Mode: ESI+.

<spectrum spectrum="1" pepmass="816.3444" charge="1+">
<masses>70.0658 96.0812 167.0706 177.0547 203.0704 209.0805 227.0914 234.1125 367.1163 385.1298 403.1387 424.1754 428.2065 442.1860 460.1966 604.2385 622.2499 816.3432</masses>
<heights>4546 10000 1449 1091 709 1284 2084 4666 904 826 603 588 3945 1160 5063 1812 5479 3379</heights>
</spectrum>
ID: By mass alone: 167.0706 C9H11O3+, 96.0812 C6H10N+. No confident formula. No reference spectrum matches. Observed at 4.8 min.

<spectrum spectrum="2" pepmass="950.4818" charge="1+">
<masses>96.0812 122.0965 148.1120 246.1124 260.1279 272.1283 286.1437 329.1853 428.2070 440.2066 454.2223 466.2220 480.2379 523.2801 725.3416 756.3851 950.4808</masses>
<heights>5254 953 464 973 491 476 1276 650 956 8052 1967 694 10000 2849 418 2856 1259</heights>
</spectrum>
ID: By mass alone: 122.0965 C8H12N+, 96.0812 C6H10N+. No confident formula. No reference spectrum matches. Observed at 5.0 min.

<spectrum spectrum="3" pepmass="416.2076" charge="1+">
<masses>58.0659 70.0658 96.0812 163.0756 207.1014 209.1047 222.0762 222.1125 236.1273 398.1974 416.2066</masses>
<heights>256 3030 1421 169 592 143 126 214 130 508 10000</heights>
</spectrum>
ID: Tentative composition C23H30NO6+. Observed at 5.0 min.
Peak formulas, by exact mass: 58.0659 C3H8N+; 70.0658 C4H8N+; 96.0812 C6H10N+; 163.0756 C10H11O2+; 207.1014 C12H15O3+; 222.0762 C11H12NO4+; 222.1125 C12H16NO3+; 398.1974 C23H28NO5+ (loss of H2O); 416.2066 C23H30NO6+ precursor
Candidates for C23H29NO6 [M+H]+, with the chance of each: CCCCc1cc(=O)oc2cc(OC(=O)C3CCCN3C(=O)OC(C)(C)C)ccc12 (0.15); none of these (0.85)

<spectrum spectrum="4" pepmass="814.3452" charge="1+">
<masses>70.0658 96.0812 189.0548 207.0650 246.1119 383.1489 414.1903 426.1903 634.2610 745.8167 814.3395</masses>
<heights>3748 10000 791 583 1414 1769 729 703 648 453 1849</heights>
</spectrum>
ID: By mass alone: 96.0812 C6H10N+, 70.0658 C4H8N+. Commonly read as 70.0658 (proline immonium), though other structures fit. No confident formula. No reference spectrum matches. Observed at 5.1 min.

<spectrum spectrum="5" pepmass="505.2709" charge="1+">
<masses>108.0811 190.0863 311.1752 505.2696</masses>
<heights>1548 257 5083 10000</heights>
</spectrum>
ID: By mass alone: 108.0811 C7H10N+. Formula candidates: C30H37N2O5+ (score 0.13, explains 100%). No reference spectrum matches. Observed at 5.1 min.

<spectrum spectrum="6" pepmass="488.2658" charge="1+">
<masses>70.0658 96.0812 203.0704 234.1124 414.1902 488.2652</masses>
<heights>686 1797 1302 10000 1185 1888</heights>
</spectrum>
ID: By mass alone: 96.0812 C6H10N+, 70.0658 C4H8N+. Formula candidates: C27H38NO7+ (score 0.14, explains 84%). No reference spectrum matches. Observed at 5.4 min.

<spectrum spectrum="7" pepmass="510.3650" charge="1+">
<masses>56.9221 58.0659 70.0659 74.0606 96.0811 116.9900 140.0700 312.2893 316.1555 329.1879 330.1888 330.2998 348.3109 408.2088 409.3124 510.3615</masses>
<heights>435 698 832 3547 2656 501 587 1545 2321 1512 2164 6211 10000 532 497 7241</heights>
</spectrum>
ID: Tentative composition C25H52NO9+. Observed at 5.6 min.
Peak formulas, by exact mass: 58.0659 C3H8N+; 70.0659 C4H8N+; 74.0606 C3H8NO+; 96.0811 C6H10N+; 140.0700 C7H10NO2+; 312.2893 C19H38NO2+; 330.2998 C19H40NO3+; 348.3109 C19H42NO4+; 510.3615 C25H52NO9+ precursor

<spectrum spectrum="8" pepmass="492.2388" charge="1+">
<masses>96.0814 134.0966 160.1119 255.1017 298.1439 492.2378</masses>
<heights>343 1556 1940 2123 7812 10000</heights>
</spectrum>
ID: Formula candidates: C29H34NO6+ (score 0.77, explains 73%). The first would be C29H33NO6 as [M+H]+. If C29H34NO6+: fragments: 298.1439 C18H20NO3+, 255.1017 C16H15O3+, 160.1119 C11H14N+, 134.0966 C9H12N+, 96.0814 C6H10N+. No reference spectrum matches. Observed at 5.7 min.

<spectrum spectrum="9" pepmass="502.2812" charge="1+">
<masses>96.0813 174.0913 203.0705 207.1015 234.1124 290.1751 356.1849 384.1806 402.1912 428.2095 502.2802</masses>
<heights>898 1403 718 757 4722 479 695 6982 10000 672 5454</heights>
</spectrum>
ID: Formula candidates: C28H40NO7+ (score 0.74, explains 86%). The first would be C28H39NO7 as [M+H]+. If C28H40NO7+: assigned ions: 402.1912 C22H28NO6+, 384.1806 C22H26NO5+, 356.1849 C21H26NO4+, 290.1751 C17H24NO3+, 234.1124 C13H16NO3+, 207.1015 C12H15O3+, 203.0705 C12H11O3+, 174.0913 C11H12NO+, 96.0813 C6H10N+. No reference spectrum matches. Observed at 5.9 min.

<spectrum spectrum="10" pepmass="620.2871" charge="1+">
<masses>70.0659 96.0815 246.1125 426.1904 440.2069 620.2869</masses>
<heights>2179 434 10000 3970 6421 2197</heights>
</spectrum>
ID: Formula candidates: C35H42NO9+ (score 0.15, explains 72%). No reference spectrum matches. Observed at 5.9 min.

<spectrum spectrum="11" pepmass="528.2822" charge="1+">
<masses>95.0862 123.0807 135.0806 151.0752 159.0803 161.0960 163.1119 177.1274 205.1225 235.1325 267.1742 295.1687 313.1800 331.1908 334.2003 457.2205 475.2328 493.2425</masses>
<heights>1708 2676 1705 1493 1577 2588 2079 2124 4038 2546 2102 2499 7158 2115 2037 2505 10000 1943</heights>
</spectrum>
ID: Likely formula C26H38O10 ([M+NH4]+, ion C26H42NO10+). A better scan would help confirm this. Observed at 6.1 min.
Peak formulas, by exact mass: 95.0862 C7H11+; 123.0807 C8H11O+; 135.0806 C9H11O+; 151.0752 C9H11O2+; 159.0803 C11H11O+; 161.0960 C11H13O+; 163.1119 C11H15O+; 177.1274 C12H17O+; 205.1225 C13H17O2+; 235.1325 C14H19O3+; 267.1742 C19H23O+; 331.1908 C20H27O4+; 475.2328 C26H35O8+ (loss of 2 H2O + NH3); 493.2425 C26H37O9+ (loss of H2O + NH3)

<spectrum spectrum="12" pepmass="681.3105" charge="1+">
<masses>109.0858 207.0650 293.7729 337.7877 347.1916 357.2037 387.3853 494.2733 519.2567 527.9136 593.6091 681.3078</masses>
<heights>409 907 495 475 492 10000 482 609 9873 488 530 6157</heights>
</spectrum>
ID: Tentative composition C32H50NaO14+. Observed at 6.2 min.
Peak formulas, by exact mass: 207.0650 C11H11O4+; 357.2037 C20H30NaO4+; 519.2567 C26H40NaO9+; 681.3078 C32H50NaO14+ precursor

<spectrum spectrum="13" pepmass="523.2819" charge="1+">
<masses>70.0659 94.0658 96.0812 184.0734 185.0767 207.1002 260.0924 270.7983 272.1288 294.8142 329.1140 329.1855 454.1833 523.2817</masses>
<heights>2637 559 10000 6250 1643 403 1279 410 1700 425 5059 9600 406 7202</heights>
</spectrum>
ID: By mass alone: 96.0812 C6H10N+, 94.0658 C6H8N+. No confident formula. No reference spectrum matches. Observed at 6.2 min.

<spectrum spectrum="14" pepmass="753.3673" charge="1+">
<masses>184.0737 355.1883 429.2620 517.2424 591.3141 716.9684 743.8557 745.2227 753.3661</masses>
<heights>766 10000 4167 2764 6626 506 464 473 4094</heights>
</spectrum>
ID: Mass differences fit C6H10O5 to 591.3141, C12H20O10 to 429.2620. Formula candidates: C36H58NaO15+ (score 0.54, explains 84%). The first would be C36H58O15 as [M+Na]+. If C36H58NaO15+: assigned ions: 591.3141 C30H48NaO10+, 517.2424 C26H38NaO9+, 429.2620 C24H38NaO5+, 355.1883 C20H28NaO4+. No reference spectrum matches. Observed at 6.6 min.

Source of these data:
Source: Areca catechu
Instrument: Orbitrap Fusion
Setting: botanical garden, adult live plants
Material: leaf
Title: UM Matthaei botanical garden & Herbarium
